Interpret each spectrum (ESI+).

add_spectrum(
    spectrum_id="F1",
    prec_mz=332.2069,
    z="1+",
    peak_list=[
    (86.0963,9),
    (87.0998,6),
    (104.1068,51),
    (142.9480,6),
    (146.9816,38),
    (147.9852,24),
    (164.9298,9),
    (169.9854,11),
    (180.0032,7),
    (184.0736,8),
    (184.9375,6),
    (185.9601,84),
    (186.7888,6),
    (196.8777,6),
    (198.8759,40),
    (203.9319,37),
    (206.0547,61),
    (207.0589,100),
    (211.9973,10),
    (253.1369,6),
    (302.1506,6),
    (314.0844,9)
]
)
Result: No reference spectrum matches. No formula scored well. Fragments with one fitting formula: 104.1068 C5H14NO+, 86.0963 C5H12N+. Possible markers: 104.1068 (choline). It comes off at 15 s.

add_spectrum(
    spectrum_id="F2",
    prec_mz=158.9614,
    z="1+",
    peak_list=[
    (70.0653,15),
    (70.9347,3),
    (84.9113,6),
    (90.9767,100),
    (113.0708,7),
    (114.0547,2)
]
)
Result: Reads as inorganic or metal-containing ion. A better scan would help confirm this. It comes off at 15 s.

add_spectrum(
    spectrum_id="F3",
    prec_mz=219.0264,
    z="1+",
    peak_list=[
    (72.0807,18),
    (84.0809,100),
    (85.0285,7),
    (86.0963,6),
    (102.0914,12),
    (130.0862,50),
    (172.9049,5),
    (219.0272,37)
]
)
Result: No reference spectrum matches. No formula scored well. Fragments with one fitting formula: 85.0285 C4H5O2+. It comes off at 15 s.

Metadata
Source: Mus musculus
Mass spectrometer: Q Exactive
Preparation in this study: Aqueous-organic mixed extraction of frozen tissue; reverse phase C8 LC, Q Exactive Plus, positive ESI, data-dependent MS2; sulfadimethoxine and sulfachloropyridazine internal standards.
Run details: treatment: uninfected control; time: 89 days post infection; health: healthy; setting: 5 cm from anus; material: large intestine tissue; method: reverse phase C8, positive ESI, Q Exactive Plus, ddMS2
Dataset: Mice GIMap Large-Intestine Positive
Accession: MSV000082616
